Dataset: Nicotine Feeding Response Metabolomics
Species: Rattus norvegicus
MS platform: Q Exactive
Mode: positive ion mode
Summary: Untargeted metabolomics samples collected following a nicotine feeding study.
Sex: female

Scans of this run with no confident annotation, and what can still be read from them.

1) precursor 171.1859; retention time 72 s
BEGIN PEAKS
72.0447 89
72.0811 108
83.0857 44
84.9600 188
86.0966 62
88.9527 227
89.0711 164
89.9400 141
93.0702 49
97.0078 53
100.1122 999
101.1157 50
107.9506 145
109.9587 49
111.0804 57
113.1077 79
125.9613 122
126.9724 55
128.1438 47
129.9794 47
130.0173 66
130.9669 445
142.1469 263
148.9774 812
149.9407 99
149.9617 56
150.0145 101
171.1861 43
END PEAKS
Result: C10H23N2+; most likely C10H22N2 as [M+H]+. No structure assigned. Some main peaks are unassigned, so the spectrum may be mixed.

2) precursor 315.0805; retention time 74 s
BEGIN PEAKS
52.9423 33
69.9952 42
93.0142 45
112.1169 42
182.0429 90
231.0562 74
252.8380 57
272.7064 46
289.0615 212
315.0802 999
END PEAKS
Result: Composition C10H16N2NaO8+; not identified further. This scan alone may not settle the call.

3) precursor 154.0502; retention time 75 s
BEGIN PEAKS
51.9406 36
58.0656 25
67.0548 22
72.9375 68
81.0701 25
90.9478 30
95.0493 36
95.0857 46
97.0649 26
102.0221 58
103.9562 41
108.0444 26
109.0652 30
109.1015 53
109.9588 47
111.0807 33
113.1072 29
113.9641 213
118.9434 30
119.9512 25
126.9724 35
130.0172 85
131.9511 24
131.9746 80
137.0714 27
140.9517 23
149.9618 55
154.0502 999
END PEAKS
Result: Best ion formula, uncertain: C7H8NO3+. This scan alone may not settle the call.
